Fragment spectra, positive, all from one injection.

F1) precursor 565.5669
282.2804 999 C18H36NO+
310.3127 891 C20H40NO+
311.3147 180
283.2858 120
309.3289 99 C20H41N2+
281.2976 80 C18H37N2+
565.5669 76 precursor
327.3380 69 C20H43N2O+
299.3060 44
Result: [M+H]+ of C36H72N2O2; probably N-[2-(hexadecanoylamino)ethyl]octadecanamide, CCCCCCCCCCCCCCCCCC(=O)NCCNC(=O)CCCCCCCCCCCCCCC or a near isomer. Class: Fatty Acyls. RT 5.8 min.
Chance of each structure for C36H72N2O2 [M+H]+: 0.73 N-[2-(hexadecanoylamino)ethyl]octadecanamide, CCCCCCCCCCCCCCCCCC(=O)NCCNC(=O)CCCCCCCCCCCCCCC; 0.27 none of these

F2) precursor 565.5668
282.2804 999 C18H36NO+
310.3121 965 C20H40NO+
283.2830 258
311.3157 245
309.3269 101
281.2950 98
299.3030 72
327.3377 67
565.5701 59 precursor
Result: [M+H]+ of C36H72N2O2; probably N-[2-(hexadecanoylamino)ethyl]octadecanamide, CCCCCCCCCCCCCCCCCC(=O)NCCNC(=O)CCCCCCCCCCCCCCC or a near isomer. Class: Fatty Acyls. A better scan would help confirm this. RT 5.9 min.
Chance of each structure for C36H72N2O2 [M+H]+: 0.73 N-[2-(hexadecanoylamino)ethyl]octadecanamide, CCCCCCCCCCCCCCCCCC(=O)NCCNC(=O)CCCCCCCCCCCCCCC; 0.27 none of these

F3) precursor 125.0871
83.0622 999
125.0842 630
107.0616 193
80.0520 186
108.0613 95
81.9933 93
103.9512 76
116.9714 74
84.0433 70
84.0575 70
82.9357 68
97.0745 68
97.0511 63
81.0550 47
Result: Not annotated. RT 5.9 min.

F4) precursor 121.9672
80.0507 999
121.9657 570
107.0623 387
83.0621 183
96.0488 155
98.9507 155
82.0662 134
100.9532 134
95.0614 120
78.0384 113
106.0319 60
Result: Reads as inorganic or metal-containing ion. A better scan would help confirm this. RT 5.9 min.

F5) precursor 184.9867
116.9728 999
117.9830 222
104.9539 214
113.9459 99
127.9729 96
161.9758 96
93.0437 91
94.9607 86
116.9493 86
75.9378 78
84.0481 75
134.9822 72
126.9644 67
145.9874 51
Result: Reads as inorganic or metal-containing ion. A better scan would help confirm this. RT 5.9 min.

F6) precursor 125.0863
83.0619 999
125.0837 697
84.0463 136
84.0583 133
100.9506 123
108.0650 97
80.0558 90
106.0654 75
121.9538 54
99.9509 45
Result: By mass alone: 84.0463 C4H6NO+. RT 5.9 min.

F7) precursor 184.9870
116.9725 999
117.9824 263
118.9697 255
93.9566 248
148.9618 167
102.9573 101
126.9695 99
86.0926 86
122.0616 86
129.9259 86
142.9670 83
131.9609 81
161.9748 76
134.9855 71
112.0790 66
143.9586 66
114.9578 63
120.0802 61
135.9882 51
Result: Reads as inorganic or metal-containing ion. RT 5.9 min.

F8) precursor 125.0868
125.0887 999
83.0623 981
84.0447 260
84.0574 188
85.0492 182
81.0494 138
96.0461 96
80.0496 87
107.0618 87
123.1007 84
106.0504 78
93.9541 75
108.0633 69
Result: Unassigned. RT 6.0 min.

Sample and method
Source: Mus musculus
Instrument: maXis
Study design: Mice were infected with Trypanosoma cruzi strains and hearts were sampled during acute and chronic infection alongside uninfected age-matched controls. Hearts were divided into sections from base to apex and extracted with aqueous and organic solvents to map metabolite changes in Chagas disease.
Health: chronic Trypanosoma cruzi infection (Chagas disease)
Material: heart tissue
Data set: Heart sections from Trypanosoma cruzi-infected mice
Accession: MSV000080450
